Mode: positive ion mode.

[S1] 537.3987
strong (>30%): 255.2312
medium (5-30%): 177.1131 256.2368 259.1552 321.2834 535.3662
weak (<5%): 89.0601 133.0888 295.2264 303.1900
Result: Tentative composition C28H57O9+. Eluted at 420 s.

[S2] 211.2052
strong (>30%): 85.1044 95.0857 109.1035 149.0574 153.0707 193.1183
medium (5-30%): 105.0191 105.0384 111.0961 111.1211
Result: Tentative composition C14H27O+. Some main peaks are unassigned, so the spectrum may be mixed. Eluted at 420 s.

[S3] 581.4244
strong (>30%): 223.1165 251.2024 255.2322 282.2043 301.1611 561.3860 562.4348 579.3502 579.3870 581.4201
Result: Ion formula C30H61O10+; adduct and structure open. A better scan would help confirm this. Some main peaks are unassigned, so the spectrum may be mixed. Eluted at 421 s.

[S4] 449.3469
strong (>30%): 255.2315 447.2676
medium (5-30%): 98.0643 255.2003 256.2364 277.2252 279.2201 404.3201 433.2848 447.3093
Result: Tentative composition C24H49O7+. A better scan would help confirm this. Eluted at 422 s.

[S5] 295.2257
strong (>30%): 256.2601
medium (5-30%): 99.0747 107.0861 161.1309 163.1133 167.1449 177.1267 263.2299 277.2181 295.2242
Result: Losses from the precursor: H2O to 277.2181. Tentative composition C18H31O3+. Some main peaks are unassigned, so the spectrum may be mixed. Eluted at 424 s.

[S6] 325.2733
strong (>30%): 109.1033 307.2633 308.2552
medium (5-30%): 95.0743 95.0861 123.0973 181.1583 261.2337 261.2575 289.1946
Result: Losses from the precursor: H2O to 307.2633, CH2O2 + H2O to 261.2575. Tentative composition C20H37O3+. Eluted at 427 s.

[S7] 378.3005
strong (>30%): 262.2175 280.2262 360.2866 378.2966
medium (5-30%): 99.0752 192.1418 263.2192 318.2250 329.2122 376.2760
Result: Tentative composition C23H40NO3+. Eluted at 427 s.

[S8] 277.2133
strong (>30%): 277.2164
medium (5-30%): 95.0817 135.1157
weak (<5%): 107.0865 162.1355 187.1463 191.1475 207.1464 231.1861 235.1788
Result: Tentative composition C18H29O2+. A better scan would help confirm this. Eluted at 429 s.

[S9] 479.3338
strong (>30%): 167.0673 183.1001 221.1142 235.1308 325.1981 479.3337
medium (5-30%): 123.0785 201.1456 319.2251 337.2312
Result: Ion C26H48NaO6+, likely [M+Na]+ of C26H48O6; structure open. A better scan would help confirm this. Eluted at 431 s.

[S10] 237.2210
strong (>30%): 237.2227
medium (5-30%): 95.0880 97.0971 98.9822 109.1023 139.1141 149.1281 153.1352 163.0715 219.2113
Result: Losses from the precursor: H2O to 219.2113. Tentative composition C16H29O+. Eluted at 431 s.

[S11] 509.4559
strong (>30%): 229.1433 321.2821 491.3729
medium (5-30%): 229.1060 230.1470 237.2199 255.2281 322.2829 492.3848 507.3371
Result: Tentative composition C32H61O4+. Some main peaks are unassigned, so the spectrum may be mixed. Eluted at 431 s.

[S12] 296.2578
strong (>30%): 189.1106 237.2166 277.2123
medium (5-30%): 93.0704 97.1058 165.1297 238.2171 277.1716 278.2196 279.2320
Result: Losses from the precursor: NH3 to 279.2320. Tentative composition C18H34NO2+. Some main peaks are unassigned, so the spectrum may be mixed. Eluted at 431 s.

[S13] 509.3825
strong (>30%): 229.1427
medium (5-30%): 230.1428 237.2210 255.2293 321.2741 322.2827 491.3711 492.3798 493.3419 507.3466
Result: Losses from the precursor: H2O to 491.3711. Peaks explained: 491.3711 C30H51O5+, 255.2293 C16H31O2+, 237.2210 C16H29O+, 229.1427 C12H21O4+. Ion C30H53O6+, likely [M+H]+ of C30H52O6; structure open. Likely class: Fatty Acyls. Eluted at 434 s.

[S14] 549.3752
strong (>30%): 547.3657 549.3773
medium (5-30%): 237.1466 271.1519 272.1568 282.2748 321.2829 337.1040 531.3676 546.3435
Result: Losses from the precursor: H2O to 531.3676. No confident formula. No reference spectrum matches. Eluted at 434 s.

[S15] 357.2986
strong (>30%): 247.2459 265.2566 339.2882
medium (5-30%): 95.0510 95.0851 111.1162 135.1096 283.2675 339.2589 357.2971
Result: Losses from the precursor: H2O to 339.2882. Fragment formulas: 339.2882 C21H39O3+, 95.0851 C7H11+, 95.0510 C6H7O+. Ion formula C21H41O4+; adduct and structure open. Some main peaks are unassigned, so the spectrum may be mixed. Eluted at 435 s.

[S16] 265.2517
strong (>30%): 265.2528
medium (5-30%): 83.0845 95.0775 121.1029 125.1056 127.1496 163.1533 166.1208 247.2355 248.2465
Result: Ion formula C18H33O+; adduct and structure open. A better scan would help confirm this. Eluted at 435 s.

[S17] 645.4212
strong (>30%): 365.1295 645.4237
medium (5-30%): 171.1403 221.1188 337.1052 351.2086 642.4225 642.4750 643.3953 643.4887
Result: Tentative composition C32H62NaO11+. Another ion of the same compound would help confirm this. Eluted at 436 s.

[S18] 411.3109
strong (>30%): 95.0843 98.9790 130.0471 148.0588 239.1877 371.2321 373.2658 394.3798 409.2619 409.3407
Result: Tentative composition C24H43O5+. A better scan would help confirm this. Some main peaks are unassigned, so the spectrum may be mixed. Eluted at 436 s.

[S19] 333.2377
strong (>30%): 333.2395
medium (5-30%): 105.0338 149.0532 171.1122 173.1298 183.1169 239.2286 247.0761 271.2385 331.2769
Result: Tentative composition C19H34NaO3+. Another ion of the same compound would help confirm this. Eluted at 439 s.

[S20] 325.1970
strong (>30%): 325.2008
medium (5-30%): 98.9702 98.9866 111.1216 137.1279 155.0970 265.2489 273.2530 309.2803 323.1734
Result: Tentative composition C16H30NaO5+. Another ion of the same compound would help confirm this. Eluted at 439 s.

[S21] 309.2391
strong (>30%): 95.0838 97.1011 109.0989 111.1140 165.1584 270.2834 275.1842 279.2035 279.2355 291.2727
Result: Tentative composition C19H33O3+. A better scan would help confirm this. Some main peaks are unassigned, so the spectrum may be mixed. Eluted at 439 s.

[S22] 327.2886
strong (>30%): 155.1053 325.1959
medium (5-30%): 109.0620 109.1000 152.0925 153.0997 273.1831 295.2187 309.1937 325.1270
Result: No confident formula. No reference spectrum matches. Eluted at 441 s.

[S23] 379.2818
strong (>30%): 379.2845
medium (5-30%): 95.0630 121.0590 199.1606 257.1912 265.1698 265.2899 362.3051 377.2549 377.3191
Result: Ion formula C21H40NaO4+; adduct and structure open. Another ion of the same compound would help confirm this. Eluted at 442 s.

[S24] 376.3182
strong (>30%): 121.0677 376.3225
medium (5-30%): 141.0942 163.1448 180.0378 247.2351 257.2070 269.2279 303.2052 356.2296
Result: Ion formula C24H42NO2+; adduct and structure open. A better scan would help confirm this. Some main peaks are unassigned, so the spectrum may be mixed. Eluted at 442 s.

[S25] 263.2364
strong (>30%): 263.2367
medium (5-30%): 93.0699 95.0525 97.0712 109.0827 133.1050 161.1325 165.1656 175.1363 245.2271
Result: Losses from the precursor: H2O to 245.2271. Ion formula C18H31O+; adduct and structure open. Eluted at 443 s.

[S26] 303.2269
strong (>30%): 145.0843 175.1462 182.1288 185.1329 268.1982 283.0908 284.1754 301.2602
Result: Ion formula C18H32NaO2+; adduct and structure open. Another ion of the same compound would help confirm this. Eluted at 443 s.

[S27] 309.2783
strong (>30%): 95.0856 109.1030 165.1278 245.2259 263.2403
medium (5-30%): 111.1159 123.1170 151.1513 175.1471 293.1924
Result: Ion formula C20H37O2+; adduct and structure open. Some main peaks are unassigned, so the spectrum may be mixed. Eluted at 445 s.

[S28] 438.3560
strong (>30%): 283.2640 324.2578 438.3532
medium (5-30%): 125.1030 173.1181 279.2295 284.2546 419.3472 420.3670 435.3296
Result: No confident formula. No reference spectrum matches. Eluted at 445 s.

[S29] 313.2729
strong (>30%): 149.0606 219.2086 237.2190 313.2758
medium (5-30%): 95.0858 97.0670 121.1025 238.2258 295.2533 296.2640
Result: Ion C19H37O3+, likely [M+H]+ of C19H36O3; structure open. Eluted at 445 s.
Ranked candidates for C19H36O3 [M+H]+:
3-hydroxypropyl (Z)-hexadec-9-enoate, CCCCCCC=CCCCCCCCC(=O)OCCCO, p=0.21
none of these, p=0.79

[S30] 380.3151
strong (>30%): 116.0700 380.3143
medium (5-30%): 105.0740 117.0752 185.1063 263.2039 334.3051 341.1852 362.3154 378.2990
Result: Ion formula C23H42NO3+; adduct and structure open. Eluted at 446 s.

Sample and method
Sample origin: Homo sapiens
Instrument: maXis
This injection: clinical group: deceased; method: reverse phase C18, positive ESI, maXis II; material: skin swab; extract: 80% methanol; treatment: decomposition of donor body outdoors
Project: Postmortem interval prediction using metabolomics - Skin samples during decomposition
